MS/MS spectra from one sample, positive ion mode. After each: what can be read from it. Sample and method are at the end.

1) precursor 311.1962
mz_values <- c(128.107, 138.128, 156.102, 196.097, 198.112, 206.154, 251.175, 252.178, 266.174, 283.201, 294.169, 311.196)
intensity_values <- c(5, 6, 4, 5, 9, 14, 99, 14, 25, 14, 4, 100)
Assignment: C16H27N2O4+; most likely C16H26N2O4 as [M+H]+. No structure assigned. Retention 243 s.

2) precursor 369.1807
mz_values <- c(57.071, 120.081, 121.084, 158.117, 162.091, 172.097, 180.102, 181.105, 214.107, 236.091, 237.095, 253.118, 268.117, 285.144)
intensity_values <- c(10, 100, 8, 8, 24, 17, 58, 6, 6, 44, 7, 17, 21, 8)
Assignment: C21H25N2O4+; most likely C21H24N2O4 as [M+H]+. No structure assigned. Retention 245 s.
Peak formulas, by exact mass: m/z 253.118 C12H17N2O4+ (loss of C9H8); m/z 236.091 C12H14NO4+ (loss of C9H11N); m/z 214.107 C10H16NO4+ (loss of C11H9N); m/z 180.102 C10H14NO2+ (loss of C11H11NO2); m/z 172.097 C8H14NO3+ (loss of C13H11NO); m/z 162.091 C10H12NO+; m/z 158.117 C8H16NO2+; m/z 120.081 C8H10N+; m/z 57.071 C4H9+
Ranked candidates for C21H24N2O4 [M+H]+: COC(=O)C(Cc1ccccc1)NC(=O)C(Cc1ccccc1)NC(C)=O, p=31%; CC(=O)NC(Cc1ccccc1)C(=O)NC(Cc1ccc(C)cc1)C(=O)O, p=4%; CC(=O)NC(Cc1ccccc1)C(=O)NC(CCc1ccccc1)C(=O)O, p=4%; not listed, p=61%

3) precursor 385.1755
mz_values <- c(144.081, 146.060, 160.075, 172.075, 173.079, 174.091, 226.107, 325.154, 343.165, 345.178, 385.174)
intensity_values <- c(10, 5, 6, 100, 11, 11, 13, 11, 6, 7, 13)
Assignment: C21H25N2O5+; most likely C21H24N2O5 as [M+H]+. No structure assigned. Retention 245 s.
Peak formulas, by exact mass: m/z 385.174 precursor; m/z 226.107 C11H16NO4+ (loss of C10H9NO); m/z 174.091 C11H12NO+; m/z 172.075 C11H10NO+; m/z 160.075 C10H10NO+; m/z 146.060 C9H8NO+; m/z 144.081 C10H10N+

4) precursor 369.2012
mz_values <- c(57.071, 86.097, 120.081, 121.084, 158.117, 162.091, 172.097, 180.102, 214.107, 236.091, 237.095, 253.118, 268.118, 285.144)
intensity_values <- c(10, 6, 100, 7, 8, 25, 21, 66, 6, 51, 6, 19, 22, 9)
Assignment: Small ions: 158.117 C8H16NO2+, 120.081 C8H10N+, 86.097 C5H12N+. Formula: undetermined. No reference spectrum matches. Retention 245 s.

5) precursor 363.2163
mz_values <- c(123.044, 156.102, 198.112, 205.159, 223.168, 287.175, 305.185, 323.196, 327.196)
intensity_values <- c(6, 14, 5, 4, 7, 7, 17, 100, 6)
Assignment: Tentative composition C21H31O5+. Much of the strong signal is not assigned to this ion. Retention 247 s.

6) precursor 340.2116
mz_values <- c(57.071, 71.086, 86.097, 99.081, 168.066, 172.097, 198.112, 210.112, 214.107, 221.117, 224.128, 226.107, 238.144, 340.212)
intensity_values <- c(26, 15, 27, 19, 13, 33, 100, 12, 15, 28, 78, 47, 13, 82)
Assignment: C18H30NO5+; most likely C18H29NO5 as [M+H]+. No structure assigned. Retention 249 s.
Peak formulas, by exact mass: m/z 340.212 precursor; m/z 238.144 C13H20NO3+ (loss of C5H10O2); m/z 226.107 C11H16NO4+ (loss of C7H14O); m/z 224.128 C12H18NO3+ (loss of C6H12O2); m/z 221.117 C13H17O3+ (loss of C5H13NO2); m/z 214.107 C10H16NO4+ (loss of C8H14O); m/z 210.112 C11H16NO3+ (loss of C7H14O2); m/z 198.112 C10H16NO3+ (loss of C8H14O2); m/z 172.097 C8H14NO3+ (loss of C10H16O2); m/z 168.066 C8H10NO3+ (loss of C10H20O2); m/z 99.081 C6H11O+; m/z 86.097 C5H12N+; m/z 71.086 C5H11+; m/z 57.071 C4H9+

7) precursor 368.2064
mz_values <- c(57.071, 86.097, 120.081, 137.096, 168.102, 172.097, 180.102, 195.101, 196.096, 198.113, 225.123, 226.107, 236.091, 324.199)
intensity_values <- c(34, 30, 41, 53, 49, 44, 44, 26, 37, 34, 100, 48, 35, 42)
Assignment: Tentative composition C19H30NO6+. Retention 251 s.
Peak formulas, by exact mass: m/z 226.107 C11H16NO4+ (loss of C8H14O2); m/z 198.113 C10H16NO3+ (loss of C9H14O3); m/z 195.101 C11H15O3+ (loss of C8H15NO3); m/z 180.102 C10H14NO2+ (loss of C9H16O4); m/z 172.097 C8H14NO3+ (loss of C11H16O3); m/z 168.102 C9H14NO2+; m/z 137.096 C9H13O+; m/z 120.081 C8H10N+; m/z 86.097 C5H12N+; m/z 57.071 C4H9+

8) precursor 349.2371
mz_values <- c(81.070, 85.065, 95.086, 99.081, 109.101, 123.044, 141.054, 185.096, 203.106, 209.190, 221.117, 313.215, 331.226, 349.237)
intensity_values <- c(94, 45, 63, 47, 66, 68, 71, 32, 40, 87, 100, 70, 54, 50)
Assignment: Small ions: 123.044 C7H7O2+, 109.101 C8H13+, 99.081 C6H11O+, 95.086 C7H11+, 85.065 C5H9O+, 81.070 C6H9+. Formula: undetermined. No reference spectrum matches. Retention 251 s.

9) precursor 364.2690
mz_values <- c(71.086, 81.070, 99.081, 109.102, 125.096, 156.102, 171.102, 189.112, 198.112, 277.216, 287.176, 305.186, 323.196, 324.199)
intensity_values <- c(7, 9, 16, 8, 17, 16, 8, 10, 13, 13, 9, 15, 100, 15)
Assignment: Tentative composition C18H38NO6+. Much of the strong signal is not assigned to this ion. Retention 251 s.

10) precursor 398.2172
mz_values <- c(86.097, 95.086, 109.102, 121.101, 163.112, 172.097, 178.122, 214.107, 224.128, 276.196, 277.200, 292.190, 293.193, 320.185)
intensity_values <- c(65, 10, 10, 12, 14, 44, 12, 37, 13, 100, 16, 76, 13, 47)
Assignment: Tentative composition C20H32NO7+. Retention 253 s.
Peak formulas, by exact mass: m/z 276.196 C17H26NO2+ (loss of C3H6O5); m/z 224.128 C12H18NO3+ (loss of C8H14O4); m/z 214.107 C10H16NO4+ (loss of C10H16O3); m/z 178.122 C11H16NO+; m/z 172.097 C8H14NO3+; m/z 163.112 C11H15O+; m/z 121.101 C9H13+; m/z 109.102 C8H13+; m/z 95.086 C7H11+; m/z 86.097 C5H12N+

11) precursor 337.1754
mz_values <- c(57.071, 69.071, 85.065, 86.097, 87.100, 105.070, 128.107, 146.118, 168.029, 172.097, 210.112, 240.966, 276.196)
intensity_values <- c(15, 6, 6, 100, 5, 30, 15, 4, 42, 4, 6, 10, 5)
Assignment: Small ions: 128.107 C7H14NO+, 105.070 C8H9+, 86.097 C5H12N+, 85.065 C5H9O+. Formula: undetermined. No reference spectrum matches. Retention 253 s.

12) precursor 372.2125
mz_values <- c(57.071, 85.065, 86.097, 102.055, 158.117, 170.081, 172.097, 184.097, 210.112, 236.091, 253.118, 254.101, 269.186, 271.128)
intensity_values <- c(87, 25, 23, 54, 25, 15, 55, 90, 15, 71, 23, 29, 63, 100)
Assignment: Small ions: 170.081 C8H12NO3+, 102.055 C4H8NO2+, 86.097 C5H12N+, 85.065 C5H9O+. Formula: undetermined. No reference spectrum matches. Retention 258 s.

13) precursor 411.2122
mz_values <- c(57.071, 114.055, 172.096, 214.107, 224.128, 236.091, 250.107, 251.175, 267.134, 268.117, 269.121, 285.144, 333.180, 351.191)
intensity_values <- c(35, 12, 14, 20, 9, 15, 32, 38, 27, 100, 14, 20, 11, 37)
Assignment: Small ions: 114.055 C5H8NO2+. Formula: undetermined. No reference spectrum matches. Retention 258 s.

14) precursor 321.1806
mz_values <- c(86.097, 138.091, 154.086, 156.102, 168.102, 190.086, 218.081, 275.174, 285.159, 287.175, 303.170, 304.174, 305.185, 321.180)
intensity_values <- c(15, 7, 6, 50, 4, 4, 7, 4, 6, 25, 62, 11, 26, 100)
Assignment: C17H25N2O4+; most likely C17H24N2O4 as [M+H]+. No structure assigned. Retention 260 s.

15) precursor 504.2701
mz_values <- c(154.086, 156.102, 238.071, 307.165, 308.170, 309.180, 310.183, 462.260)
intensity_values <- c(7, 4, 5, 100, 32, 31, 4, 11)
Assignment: Tentative composition C26H38N3O7+. Retention 260 s.

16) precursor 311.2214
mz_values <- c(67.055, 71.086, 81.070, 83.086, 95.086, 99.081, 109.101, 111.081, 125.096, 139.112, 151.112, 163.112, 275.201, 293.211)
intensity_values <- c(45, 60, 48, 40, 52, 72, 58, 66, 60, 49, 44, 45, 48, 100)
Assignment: Mass differences fit H2O to 293.211, 2 H2O to 275.201. Small ions: 151.112 C10H15O+, 139.112 C9H15O+, 125.096 C8H13O+, 111.081 C7H11O+, 109.101 C8H13+, 99.081 C6H11O+, 95.086 C7H11+, 83.086 C6H11+, 81.070 C6H9+. Formula: undetermined. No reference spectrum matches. Retention 262 s.

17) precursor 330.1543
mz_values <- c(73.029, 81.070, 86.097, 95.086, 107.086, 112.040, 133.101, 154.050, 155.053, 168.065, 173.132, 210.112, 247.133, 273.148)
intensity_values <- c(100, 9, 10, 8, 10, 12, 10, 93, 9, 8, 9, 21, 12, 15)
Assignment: Tentative composition C15H24NO7+. Retention 264 s.
Peak formulas, by exact mass: m/z 210.112 C11H16NO3+ (loss of C4H8O4); m/z 173.132 C13H17+ (loss of C2H7NO7); m/z 168.065 C8H10NO3+ (loss of C7H14O4); m/z 154.050 C7H8NO3+ (loss of C8H16O4); m/z 133.101 C10H13+ (loss of C5H11NO7); m/z 112.040 C5H6NO2+; m/z 107.086 C8H11+; m/z 95.086 C7H11+; m/z 86.097 C5H12N+; m/z 81.070 C6H9+; m/z 73.029 C3H5O2+

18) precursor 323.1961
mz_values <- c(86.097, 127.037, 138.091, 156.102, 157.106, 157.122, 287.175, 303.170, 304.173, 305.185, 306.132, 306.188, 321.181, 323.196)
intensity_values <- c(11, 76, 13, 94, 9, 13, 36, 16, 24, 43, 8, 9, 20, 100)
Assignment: Tentative composition C17H27N2O4+. Retention 265 s.

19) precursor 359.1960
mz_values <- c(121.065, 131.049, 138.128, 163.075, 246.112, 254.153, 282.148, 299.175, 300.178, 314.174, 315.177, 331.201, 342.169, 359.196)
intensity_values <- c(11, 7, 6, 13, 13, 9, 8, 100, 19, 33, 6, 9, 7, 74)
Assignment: C20H27N2O4+; most likely C20H26N2O4 as [M+H]+. No structure assigned. Retention 266 s.

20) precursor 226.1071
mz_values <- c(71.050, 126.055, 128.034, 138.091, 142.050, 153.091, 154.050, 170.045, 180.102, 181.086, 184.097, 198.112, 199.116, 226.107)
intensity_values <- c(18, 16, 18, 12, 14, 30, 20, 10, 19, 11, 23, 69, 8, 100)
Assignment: C11H16NO4+; most likely C11H15NO4 as [M+H]+. No structure assigned. Retention 267 s.
Peak formulas, by exact mass: m/z 226.107 precursor; m/z 198.112 C10H16NO3+ (loss of CO); m/z 184.097 C9H14NO3+ (loss of C2H2O); m/z 181.086 C10H13O3+ (loss of CH3NO); m/z 180.102 C10H14NO2+ (loss of CH2O2); m/z 170.045 C7H8NO4+ (loss of C4H8); m/z 154.050 C7H8NO3+ (loss of C4H8O); m/z 153.091 C9H13O2+ (loss of C2H3NO2); m/z 142.050 C6H8NO3+ (loss of C5H8O); m/z 138.091 C8H12NO+ (loss of C3H4O3); m/z 128.034 C5H6NO3+ (loss of C6H10O); m/z 126.055 C6H8NO2+ (loss of C5H8O2); m/z 71.050 C4H7O+ (loss of C7H9NO3)

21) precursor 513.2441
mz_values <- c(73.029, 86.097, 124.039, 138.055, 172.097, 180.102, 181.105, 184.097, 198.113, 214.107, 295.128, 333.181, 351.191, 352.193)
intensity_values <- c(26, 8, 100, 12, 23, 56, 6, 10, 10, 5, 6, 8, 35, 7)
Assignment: Small ions: 138.055 C7H8NO2+, 124.039 C6H6NO2+, 86.097 C5H12N+. Formula: undetermined. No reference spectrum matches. Retention 267 s.

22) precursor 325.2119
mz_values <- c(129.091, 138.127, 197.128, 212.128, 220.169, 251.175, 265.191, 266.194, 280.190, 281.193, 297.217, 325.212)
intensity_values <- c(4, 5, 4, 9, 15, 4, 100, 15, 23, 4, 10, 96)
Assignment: C17H29N2O4+; most likely C17H28N2O4 as [M+H]+. No structure assigned. Retention 269 s.

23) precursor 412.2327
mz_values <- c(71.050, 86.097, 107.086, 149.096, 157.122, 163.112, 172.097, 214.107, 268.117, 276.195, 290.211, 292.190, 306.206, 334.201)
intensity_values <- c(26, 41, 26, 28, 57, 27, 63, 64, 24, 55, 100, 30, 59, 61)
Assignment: Tentative composition C21H34NO7+. Retention 271 s.
Peak formulas, by exact mass: m/z 334.201 C19H28NO4+ (loss of C2H6O3); m/z 306.206 C18H28NO3+ (loss of C3H6O4); m/z 290.211 C18H28NO2+ (loss of C3H6O5); m/z 214.107 C10H16NO4+ (loss of C11H18O3); m/z 172.097 C8H14NO3+; m/z 163.112 C11H15O+; m/z 157.122 C9H17O2+; m/z 149.096 C10H13O+; m/z 107.086 C8H11+; m/z 86.097 C5H12N+; m/z 71.050 C4H7O+

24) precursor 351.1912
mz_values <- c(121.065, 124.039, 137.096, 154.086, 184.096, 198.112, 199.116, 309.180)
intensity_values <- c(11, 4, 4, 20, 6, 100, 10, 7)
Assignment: C18H27N2O5+; most likely C18H26N2O5 as [M+H]+. No structure assigned. Retention 271 s.
Peak formulas, by exact mass: m/z 198.112 C10H16NO3+ (loss of C8H11NO2); m/z 184.096 C9H14NO3+ (loss of C9H13NO2); m/z 154.086 C8H12NO2+ (loss of C10H15NO3); m/z 137.096 C9H13O+; m/z 124.039 C6H6NO2+; m/z 121.065 C8H9O+

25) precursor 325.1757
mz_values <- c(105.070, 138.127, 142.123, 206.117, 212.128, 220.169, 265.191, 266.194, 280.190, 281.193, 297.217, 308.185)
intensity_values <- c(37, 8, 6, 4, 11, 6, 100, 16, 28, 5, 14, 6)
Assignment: Tentative composition C16H25N2O5+. This ion alone may not settle the call. Retention 275 s.
Peak formulas, by exact mass: m/z 220.169 C14H22NO+ (loss of C2H3NO4); m/z 212.128 C11H18NO3+ (loss of C5H7NO2); m/z 206.117 C12H16NO2+ (loss of C4H9NO3); m/z 142.123 C8H16NO+ (loss of C8H9NO4); m/z 138.127 C9H16N+ (loss of C7H9NO5); m/z 105.070 C8H9+

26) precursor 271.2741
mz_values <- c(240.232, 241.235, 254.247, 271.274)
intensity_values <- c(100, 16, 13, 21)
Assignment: [M+H]+ of C16H34N2O; a weak lead is N-[3-(methylamino)propyl]dodecanamide, CCCCCCCCCCCC(=O)NCCCNC or something close to it. Retention 282 s.
Peak formulas, by exact mass: m/z 271.274 precursor; m/z 254.247 C16H32NO+ (loss of NH3); m/z 240.232 C15H30NO+ (loss of CH5N)
Ranked candidates for C16H34N2O [M+H]+: N-[3-(methylamino)propyl]dodecanamide, CCCCCCCCCCCC(=O)NCCCNC, p=65%; not listed, p=35%

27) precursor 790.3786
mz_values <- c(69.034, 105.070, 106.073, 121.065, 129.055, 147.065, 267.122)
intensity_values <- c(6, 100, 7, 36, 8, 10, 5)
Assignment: Tentative composition C44H56NO12+. This ion alone may not settle the call. Retention 282 s.
Peak formulas, by exact mass: m/z 147.065 C6H11O4+; m/z 129.055 C6H9O3+; m/z 121.065 C8H9O+; m/z 105.070 C8H9+; m/z 69.034 C4H5O+

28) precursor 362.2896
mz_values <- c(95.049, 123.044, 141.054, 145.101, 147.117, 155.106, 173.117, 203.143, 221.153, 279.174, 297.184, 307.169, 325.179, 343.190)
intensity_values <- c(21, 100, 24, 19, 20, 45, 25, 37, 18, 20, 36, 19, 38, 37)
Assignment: Tentative composition C19H40NO5+. Retention 286 s.
Peak formulas, by exact mass: m/z 173.117 C9H17O3+ (loss of C10H23NO2); m/z 155.106 C9H15O2+; m/z 147.117 C11H15+; m/z 145.101 C11H13+; m/z 141.054 C7H9O3+; m/z 123.044 C7H7O2+; m/z 95.049 C6H7O+

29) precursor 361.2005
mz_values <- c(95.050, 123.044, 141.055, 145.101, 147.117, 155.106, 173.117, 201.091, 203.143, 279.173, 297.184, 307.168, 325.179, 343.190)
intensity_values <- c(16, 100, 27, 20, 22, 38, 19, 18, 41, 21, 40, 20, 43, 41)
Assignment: C21H29O5+; most likely C21H28O5 as [M+H]+. No structure assigned. Retention 286 s.
Peak formulas, by exact mass: m/z 203.143 C14H19O+ (loss of C7H10O4); m/z 201.091 C13H13O2+ (loss of C8H16O3); m/z 173.117 C9H17O3+ (loss of C12H12O2); m/z 155.106 C9H15O2+; m/z 147.117 C11H15+; m/z 145.101 C11H13+; m/z 141.055 C7H9O3+; m/z 123.044 C7H7O2+; m/z 95.050 C6H7O+

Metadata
Organisms in the study include: Alternaria sp. CIGOM4, Penicillium echinulatum CONTIG4, Biatriospora sp. CIGOM2, Penicillium sp. CIGOM10
MS platform: Q Exactive Plus
Material: fungal solid rice culture extract
Extract: methanol-chloroform 1:1, defatted with hexane
Data set: SELECTED DEEP SEA SEDIMENT FUNGI CIGOM 20211012
